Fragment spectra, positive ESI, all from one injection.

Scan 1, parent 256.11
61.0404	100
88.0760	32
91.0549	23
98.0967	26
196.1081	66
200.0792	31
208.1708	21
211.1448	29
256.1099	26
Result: Reads as inorganic or metal-containing ion. This scan alone may not settle the call. Elutes at 4 s.

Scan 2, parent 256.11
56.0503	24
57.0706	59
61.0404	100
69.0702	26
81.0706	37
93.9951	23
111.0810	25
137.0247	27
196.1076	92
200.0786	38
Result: Reads as inorganic or metal-containing ion. This scan alone may not settle the call. Elutes at 5 s.

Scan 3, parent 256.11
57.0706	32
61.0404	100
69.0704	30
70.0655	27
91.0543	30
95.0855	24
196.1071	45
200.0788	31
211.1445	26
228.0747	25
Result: Reads as inorganic or metal-containing ion. This scan alone may not settle the call. Elutes at 7 s.

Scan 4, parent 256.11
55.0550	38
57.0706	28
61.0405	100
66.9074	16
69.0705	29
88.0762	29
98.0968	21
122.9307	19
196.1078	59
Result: Reads as inorganic or metal-containing ion. This scan alone may not settle the call. Elutes at 7 s.

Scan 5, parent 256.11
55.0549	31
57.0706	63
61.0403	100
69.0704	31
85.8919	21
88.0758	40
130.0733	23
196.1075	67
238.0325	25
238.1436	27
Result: Reads as inorganic or metal-containing ion. This scan alone may not settle the call. Elutes at 8 s.

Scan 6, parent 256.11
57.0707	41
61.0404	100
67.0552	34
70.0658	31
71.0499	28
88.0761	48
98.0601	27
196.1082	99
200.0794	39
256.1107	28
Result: Reads as inorganic or metal-containing ion. This scan alone may not settle the call. Elutes at 12 s.

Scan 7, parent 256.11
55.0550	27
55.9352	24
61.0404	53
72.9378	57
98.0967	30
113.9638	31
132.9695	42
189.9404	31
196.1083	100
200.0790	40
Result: Reads as inorganic or metal-containing ion. This scan alone may not settle the call. Elutes at 13 s.

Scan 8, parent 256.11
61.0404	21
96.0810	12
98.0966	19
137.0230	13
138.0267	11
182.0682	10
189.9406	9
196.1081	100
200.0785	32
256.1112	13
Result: Reads as inorganic or metal-containing ion. This scan alone may not settle the call. Elutes at 13 s.

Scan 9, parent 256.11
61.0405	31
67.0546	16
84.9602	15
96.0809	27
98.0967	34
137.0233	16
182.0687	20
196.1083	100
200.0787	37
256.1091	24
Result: Reads as inorganic or metal-containing ion. This scan alone may not settle the call. Elutes at 14 s.

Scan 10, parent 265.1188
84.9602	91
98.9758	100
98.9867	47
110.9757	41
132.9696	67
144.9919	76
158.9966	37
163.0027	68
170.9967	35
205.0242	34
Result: Reads as calcium adduct ion (CaC7H21N4O4+). Elutes at 15 s.

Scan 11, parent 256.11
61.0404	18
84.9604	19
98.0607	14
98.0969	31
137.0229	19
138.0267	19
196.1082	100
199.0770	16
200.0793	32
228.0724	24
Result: Reads as inorganic or metal-containing ion. This scan alone may not settle the call. Elutes at 15 s.

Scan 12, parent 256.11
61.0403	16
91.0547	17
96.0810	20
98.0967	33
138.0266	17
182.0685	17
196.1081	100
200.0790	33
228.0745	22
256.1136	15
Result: Reads as inorganic or metal-containing ion. This scan alone may not settle the call. Elutes at 15 s.

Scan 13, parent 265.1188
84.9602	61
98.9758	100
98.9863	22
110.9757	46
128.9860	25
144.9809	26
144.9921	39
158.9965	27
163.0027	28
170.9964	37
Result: Reads as calcium adduct ion (CaC7H21N4O4+). Elutes at 16 s.

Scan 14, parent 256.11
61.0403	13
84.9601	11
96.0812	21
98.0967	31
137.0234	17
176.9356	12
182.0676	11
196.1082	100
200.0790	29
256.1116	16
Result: Reads as inorganic or metal-containing ion. This scan alone may not settle the call. Elutes at 16 s.

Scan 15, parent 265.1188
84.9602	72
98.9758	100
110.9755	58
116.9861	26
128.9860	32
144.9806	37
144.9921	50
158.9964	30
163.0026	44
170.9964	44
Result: Reads as calcium adduct ion (CaC7H21N4O4+). Elutes at 16 s.

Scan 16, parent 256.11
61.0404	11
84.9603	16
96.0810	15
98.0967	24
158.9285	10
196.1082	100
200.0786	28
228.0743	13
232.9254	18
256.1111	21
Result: Reads as inorganic or metal-containing ion. This scan alone may not settle the call. Elutes at 17 s.

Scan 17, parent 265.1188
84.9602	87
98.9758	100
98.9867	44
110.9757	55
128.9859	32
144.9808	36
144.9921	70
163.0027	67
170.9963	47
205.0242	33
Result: Reads as calcium adduct ion (CaC7H21N4O4+). Elutes at 17 s.

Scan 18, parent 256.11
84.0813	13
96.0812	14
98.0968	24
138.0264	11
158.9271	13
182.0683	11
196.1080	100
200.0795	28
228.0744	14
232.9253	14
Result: Reads as inorganic or metal-containing ion. This scan alone may not settle the call. Elutes at 17 s.

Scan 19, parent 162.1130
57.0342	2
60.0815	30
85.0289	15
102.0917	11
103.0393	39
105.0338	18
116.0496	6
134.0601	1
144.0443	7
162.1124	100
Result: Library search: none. Formula: undetermined. Low-mass fragments fit 103.0393 C4H7O3+, 60.0815 C3H10N+. Elutes at 17 s.

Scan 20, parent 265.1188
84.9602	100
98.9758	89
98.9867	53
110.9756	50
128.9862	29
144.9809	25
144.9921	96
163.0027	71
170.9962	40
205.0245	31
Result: Reads as calcium adduct ion (CaC7H21N4O4+). Elutes at 18 s.

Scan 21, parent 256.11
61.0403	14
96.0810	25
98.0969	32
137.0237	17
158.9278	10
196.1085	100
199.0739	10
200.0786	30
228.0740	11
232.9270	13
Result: Reads as inorganic or metal-containing ion. This scan alone may not settle the call. Elutes at 18 s.

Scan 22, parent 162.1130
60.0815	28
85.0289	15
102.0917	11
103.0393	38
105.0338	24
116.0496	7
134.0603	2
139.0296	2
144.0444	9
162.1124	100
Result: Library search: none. Formula: undetermined. Low-mass fragments fit 103.0393 C4H7O3+, 60.0815 C3H10N+. Elutes at 18 s.

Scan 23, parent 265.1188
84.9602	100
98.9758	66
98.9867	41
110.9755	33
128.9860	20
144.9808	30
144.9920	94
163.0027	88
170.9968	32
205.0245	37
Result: Reads as calcium adduct ion (CaC7H21N4O4+). Elutes at 18 s.

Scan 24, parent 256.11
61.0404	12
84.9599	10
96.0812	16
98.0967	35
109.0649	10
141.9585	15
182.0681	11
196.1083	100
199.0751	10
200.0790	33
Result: Reads as inorganic or metal-containing ion. This scan alone may not settle the call. Elutes at 18 s.

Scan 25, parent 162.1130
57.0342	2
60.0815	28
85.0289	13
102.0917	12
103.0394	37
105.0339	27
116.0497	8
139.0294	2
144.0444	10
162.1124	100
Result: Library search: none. Formula: undetermined. Low-mass fragments fit 103.0394 C4H7O3+, 60.0815 C3H10N+. Elutes at 18 s.

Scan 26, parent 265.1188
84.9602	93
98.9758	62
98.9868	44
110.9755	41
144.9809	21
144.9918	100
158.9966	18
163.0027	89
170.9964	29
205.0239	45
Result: Reads as calcium adduct ion (CaC7H21N4O4+). Elutes at 19 s.

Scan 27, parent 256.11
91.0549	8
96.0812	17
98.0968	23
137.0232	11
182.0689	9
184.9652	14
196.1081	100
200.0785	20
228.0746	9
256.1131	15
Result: Reads as inorganic or metal-containing ion. This scan alone may not settle the call. Elutes at 19 s.

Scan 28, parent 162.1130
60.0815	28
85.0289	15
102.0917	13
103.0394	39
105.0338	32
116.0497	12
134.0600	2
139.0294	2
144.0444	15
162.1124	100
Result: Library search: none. Formula: undetermined. Low-mass fragments fit 103.0394 C4H7O3+, 60.0815 C3H10N+. Elutes at 19 s.

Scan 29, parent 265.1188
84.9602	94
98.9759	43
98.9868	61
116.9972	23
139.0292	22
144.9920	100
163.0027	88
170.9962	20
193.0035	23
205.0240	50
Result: Reads as calcium adduct ion (CaC7H21N4O4+). Elutes at 19 s.

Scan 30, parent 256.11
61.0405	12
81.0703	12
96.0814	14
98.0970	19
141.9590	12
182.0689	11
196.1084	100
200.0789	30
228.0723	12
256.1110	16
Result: Reads as inorganic or metal-containing ion. This scan alone may not settle the call. Elutes at 20 s.

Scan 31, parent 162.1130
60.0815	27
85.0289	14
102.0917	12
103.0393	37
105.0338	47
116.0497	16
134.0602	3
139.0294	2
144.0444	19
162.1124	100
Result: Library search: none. Formula: undetermined. Low-mass fragments fit 103.0393 C4H7O3+, 60.0815 C3H10N+. Elutes at 20 s.

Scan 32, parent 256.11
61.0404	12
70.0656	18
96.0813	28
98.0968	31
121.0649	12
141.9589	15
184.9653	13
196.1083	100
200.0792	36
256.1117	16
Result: Reads as inorganic or metal-containing ion. This scan alone may not settle the call. Elutes at 20 s.

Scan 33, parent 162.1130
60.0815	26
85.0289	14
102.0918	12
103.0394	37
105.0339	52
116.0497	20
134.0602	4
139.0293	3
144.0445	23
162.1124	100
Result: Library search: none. Formula: undetermined. Low-mass fragments fit 103.0394 C4H7O3+, 60.0815 C3H10N+. Elutes at 20 s.

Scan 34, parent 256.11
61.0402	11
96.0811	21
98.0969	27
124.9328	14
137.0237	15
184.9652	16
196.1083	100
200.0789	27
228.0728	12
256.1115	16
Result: Reads as inorganic or metal-containing ion. This scan alone may not settle the call. Elutes at 21 s.

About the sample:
Instrument: Q Exactive Plus
Sample metadata: method: positive mode, Q Exactive Plus; run type: pooled QC
Title: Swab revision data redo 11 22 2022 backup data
Keywords: mass spectrometry, Carnitine, Cyclobenzaprine, Hydroxybupropion, Phenylacetyl L-glutamine
